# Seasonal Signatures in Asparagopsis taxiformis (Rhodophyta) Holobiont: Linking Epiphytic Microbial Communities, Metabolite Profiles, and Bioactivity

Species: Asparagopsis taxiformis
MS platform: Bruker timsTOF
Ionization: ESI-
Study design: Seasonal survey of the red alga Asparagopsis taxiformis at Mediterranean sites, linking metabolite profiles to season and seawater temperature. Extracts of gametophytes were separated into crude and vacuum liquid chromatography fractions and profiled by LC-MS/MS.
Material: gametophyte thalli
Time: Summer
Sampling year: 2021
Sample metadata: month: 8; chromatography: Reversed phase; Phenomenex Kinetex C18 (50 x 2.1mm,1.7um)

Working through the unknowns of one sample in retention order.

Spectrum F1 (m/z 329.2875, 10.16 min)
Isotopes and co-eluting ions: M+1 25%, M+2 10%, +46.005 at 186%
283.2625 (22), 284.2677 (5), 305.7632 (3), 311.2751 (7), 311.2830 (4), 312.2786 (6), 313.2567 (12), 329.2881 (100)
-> Ion formula probably C20H41OS-. This scan alone may not settle the call.

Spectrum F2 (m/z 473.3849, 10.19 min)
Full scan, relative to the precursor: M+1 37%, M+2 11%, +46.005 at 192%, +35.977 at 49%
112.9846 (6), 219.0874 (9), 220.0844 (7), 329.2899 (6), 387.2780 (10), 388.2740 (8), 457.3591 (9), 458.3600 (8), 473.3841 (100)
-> Ion formula probably C27H53O6-. Another ion of the same compound would help confirm this.

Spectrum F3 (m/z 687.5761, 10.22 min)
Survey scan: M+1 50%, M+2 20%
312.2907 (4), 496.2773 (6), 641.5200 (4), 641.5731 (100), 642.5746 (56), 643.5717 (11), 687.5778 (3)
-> Likely inorganic or metal-containing ion.

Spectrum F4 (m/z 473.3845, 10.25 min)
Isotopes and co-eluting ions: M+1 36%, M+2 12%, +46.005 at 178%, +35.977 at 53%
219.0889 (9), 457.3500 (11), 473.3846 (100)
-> Ion formula probably C27H53O6-. This scan alone may not settle the call.

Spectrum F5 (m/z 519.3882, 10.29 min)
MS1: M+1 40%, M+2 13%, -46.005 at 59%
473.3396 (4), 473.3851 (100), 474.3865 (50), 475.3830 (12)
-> The ion is C28H55O8-. This scan alone may not settle the call.
Assigned peaks: 473.3851 C27H53O6- (loss of CH2O2)

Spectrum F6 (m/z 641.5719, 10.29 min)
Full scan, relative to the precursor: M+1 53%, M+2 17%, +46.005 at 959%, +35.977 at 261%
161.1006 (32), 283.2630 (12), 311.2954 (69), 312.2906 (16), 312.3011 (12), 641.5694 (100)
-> The ion is C39H77O6-. This scan alone may not settle the call.

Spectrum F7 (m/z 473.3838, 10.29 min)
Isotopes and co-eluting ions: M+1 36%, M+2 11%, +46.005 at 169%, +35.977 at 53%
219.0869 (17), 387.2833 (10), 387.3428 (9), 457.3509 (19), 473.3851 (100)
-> Ion formula probably C27H53O6-. This scan alone may not settle the call.

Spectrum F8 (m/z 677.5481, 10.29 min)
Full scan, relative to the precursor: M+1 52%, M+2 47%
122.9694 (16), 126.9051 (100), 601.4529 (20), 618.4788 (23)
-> Likely inorganic or metal-containing ion. This scan alone may not settle the call.

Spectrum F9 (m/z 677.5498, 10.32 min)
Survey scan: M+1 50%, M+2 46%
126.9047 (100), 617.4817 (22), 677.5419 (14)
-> Likely inorganic or metal-containing ion. This scan alone may not settle the call.

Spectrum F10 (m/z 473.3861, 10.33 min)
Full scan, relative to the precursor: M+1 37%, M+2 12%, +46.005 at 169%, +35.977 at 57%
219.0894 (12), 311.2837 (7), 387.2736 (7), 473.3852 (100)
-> Ion formula probably C27H53O6-. This scan alone may not settle the call.

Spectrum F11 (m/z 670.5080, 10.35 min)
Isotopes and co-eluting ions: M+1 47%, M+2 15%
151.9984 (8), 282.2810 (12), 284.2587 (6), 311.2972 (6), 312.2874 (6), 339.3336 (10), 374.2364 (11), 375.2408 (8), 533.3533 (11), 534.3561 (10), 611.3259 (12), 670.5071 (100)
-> Ion formula probably C38H72NO6S-. This scan alone may not settle the call.

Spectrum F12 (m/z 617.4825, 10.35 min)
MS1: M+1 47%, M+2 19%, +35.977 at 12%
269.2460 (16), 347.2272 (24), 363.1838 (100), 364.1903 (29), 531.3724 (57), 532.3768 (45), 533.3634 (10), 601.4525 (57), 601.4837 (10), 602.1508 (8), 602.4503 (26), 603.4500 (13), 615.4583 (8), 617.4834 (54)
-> Formula candidates: C35H69O6S- (score 0.09, explains 45%). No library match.

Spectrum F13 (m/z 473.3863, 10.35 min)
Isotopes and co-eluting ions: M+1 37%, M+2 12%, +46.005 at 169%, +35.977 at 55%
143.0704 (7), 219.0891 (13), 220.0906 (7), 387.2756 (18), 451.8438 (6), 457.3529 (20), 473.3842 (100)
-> Ion formula probably C27H53O6-. This scan alone may not settle the call.
Assigned peaks: 387.2756 C21H39O6- (loss of C6H14) | 457.3529 C26H49O6- (loss of CH4) | 473.3842 C27H53O6- precursor

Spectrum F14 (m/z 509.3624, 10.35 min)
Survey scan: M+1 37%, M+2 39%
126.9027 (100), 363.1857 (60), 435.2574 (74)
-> Ion formula probably C27H54ClO6-. Another ion of the same compound would help confirm this. Some main peaks are unassigned, so the spectrum may be mixed.

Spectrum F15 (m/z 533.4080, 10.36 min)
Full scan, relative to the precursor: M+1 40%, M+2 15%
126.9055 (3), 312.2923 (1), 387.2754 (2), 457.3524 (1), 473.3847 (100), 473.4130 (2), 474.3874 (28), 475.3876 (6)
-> Formula candidates: C29H57O8- (score 0.15, explains 51%); C30H53N4O4- (score 0.13, explains 51%). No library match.

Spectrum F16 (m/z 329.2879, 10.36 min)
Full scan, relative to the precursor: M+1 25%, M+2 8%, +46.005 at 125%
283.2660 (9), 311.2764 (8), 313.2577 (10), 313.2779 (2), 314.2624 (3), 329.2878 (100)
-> Ion formula probably C20H41OS-. This scan alone may not settle the call.

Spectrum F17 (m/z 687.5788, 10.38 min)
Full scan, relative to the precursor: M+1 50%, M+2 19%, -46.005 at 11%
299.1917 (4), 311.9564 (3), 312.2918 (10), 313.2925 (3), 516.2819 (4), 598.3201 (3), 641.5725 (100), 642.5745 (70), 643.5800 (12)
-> Likely inorganic or metal-containing ion.

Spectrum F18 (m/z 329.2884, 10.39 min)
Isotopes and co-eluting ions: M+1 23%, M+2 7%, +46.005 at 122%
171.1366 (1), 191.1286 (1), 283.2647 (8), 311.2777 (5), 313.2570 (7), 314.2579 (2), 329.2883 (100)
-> Ion formula probably C20H41OS-. This scan alone may not settle the call.

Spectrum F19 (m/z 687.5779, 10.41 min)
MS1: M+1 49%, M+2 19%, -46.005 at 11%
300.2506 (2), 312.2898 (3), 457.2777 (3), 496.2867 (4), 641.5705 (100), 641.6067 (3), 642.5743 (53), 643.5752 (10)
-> Likely inorganic or metal-containing ion.
